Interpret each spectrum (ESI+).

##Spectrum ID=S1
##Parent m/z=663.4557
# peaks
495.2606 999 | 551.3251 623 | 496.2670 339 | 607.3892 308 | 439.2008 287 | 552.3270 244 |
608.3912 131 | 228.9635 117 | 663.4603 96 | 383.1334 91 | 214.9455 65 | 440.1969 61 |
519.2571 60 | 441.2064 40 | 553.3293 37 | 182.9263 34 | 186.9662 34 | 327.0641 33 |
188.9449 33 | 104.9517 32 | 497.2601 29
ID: Ion formula probably C42H64O4P+. The call may need more than this one scan. Much of the strong signal is not assigned to this ion. RT = 356 s

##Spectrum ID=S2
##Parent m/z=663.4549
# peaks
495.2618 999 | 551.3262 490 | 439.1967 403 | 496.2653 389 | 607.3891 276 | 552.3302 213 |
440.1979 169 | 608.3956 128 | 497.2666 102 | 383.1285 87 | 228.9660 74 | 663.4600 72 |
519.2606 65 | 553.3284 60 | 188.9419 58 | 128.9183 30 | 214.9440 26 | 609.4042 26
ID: Ion formula probably C42H64O4P+. The call may need more than this one scan. RT = 359 s

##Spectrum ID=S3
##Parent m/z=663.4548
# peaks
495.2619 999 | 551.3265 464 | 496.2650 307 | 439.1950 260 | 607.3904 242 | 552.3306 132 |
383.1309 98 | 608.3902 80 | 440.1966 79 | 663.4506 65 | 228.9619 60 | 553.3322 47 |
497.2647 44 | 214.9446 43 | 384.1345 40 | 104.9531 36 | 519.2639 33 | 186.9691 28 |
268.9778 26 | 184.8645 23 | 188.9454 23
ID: Ion formula probably C42H64O4P+. The call may need more than this one scan. RT = 360 s

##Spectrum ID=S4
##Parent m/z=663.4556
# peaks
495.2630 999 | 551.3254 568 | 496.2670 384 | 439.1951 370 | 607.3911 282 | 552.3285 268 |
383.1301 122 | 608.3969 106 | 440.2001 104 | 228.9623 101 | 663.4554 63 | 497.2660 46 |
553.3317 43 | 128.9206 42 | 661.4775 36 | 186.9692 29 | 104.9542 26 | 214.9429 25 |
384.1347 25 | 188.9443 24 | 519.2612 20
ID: Ion formula probably C42H64O4P+. The call may need more than this one scan. RT = 364 s

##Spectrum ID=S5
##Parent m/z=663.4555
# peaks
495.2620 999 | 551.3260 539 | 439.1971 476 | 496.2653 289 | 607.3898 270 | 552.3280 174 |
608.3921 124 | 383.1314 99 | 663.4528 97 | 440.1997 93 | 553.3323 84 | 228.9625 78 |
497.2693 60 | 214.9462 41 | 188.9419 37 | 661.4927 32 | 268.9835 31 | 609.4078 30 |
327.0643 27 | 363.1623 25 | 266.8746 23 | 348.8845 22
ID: Ion formula probably C42H64O4P+. The call may need more than this one scan. RT = 365 s

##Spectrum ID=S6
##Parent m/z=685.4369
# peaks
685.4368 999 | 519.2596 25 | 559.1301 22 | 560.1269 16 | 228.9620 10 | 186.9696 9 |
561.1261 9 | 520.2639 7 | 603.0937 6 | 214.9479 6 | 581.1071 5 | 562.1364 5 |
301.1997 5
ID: Ion formula probably C42H63NaO4P+. Another ion of the same compound would help confirm this. RT = 368 s

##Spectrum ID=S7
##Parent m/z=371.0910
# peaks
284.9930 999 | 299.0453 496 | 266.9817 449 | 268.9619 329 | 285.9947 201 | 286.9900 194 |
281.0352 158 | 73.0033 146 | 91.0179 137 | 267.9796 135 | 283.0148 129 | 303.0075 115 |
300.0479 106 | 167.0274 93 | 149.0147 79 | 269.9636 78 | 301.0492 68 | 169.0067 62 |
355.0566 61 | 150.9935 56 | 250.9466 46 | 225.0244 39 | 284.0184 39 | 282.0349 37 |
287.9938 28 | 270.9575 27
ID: Likely iron adduct ion: FeC14H23N2O6+. A better scan would help confirm this. Confidence 0.73. RT = 369 s

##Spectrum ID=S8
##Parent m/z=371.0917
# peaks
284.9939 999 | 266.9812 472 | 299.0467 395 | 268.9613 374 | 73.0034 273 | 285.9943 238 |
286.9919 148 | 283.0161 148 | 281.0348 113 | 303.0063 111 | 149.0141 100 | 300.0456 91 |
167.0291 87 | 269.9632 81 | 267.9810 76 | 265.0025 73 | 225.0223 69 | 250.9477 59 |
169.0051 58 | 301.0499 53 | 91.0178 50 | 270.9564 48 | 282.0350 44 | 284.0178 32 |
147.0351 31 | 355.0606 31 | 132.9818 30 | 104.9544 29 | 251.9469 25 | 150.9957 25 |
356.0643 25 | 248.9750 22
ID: Likely iron adduct ion: FeC14H23N2O6+. A better scan would help confirm this. Confidence 0.73. RT = 371 s

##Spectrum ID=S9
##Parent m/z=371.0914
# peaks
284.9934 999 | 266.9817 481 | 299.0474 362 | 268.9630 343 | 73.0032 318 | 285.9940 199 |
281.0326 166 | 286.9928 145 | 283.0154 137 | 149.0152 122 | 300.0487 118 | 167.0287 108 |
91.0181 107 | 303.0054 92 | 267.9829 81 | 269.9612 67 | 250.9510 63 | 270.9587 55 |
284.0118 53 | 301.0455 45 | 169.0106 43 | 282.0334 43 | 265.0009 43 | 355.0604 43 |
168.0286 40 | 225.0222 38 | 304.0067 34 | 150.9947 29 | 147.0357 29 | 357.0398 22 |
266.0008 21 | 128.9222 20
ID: Likely iron adduct ion: FeC14H23N2O6+. A better scan would help confirm this. Confidence 0.73. RT = 373 s

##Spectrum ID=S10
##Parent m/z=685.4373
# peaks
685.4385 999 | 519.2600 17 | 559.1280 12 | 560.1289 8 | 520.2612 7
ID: Ion formula probably C42H63NaO4P+. Another ion of the same compound would help confirm this. RT = 373 s

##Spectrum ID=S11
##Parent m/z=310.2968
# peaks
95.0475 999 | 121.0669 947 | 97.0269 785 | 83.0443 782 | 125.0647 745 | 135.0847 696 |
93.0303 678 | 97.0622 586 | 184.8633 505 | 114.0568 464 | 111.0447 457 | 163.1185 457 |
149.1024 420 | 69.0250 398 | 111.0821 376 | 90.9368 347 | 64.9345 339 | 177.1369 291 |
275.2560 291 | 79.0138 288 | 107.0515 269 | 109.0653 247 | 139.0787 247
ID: Unknown. RT = 380 s

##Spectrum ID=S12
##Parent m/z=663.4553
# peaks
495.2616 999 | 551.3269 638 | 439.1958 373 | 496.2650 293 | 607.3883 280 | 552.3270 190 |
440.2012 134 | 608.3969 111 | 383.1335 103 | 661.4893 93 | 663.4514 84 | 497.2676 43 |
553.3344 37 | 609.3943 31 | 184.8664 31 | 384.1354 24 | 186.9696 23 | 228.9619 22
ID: Ion formula probably C42H64O4P+. The call may need more than this one scan. RT = 383 s

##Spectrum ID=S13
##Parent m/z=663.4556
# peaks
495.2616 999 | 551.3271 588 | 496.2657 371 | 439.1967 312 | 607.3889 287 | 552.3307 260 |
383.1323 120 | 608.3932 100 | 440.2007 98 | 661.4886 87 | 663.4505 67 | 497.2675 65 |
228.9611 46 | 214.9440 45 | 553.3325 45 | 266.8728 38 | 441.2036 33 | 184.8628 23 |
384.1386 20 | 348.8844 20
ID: Ion formula probably C42H64O4P+. The call may need more than this one scan. RT = 384 s

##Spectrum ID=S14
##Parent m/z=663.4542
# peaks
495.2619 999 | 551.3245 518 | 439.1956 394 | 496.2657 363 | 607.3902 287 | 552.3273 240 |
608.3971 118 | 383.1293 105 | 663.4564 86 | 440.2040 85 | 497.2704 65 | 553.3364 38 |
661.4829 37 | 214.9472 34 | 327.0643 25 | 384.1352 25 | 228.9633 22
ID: Ion formula probably C42H64O4P+. The call may need more than this one scan. RT = 388 s

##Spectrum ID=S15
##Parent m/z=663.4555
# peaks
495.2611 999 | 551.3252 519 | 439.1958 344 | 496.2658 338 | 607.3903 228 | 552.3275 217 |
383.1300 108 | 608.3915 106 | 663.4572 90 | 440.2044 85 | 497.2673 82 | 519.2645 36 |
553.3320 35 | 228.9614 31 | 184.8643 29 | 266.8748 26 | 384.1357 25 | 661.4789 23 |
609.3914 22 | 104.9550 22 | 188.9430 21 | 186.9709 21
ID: Ion formula probably C42H64O4P+. The call may need more than this one scan. RT = 390 s

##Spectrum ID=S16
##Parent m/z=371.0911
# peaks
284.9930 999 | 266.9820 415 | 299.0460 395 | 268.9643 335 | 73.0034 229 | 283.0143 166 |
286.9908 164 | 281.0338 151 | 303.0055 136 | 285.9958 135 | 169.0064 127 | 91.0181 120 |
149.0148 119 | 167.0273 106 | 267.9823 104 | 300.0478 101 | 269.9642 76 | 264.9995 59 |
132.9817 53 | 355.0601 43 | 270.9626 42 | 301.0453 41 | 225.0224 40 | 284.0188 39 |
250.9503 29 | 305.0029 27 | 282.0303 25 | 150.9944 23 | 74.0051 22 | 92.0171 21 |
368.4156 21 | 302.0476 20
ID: Formula candidates: C15H19N2O7S+ 0.16. RT = 391 s

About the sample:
Instrument: impact HD
Run type: blank
Title: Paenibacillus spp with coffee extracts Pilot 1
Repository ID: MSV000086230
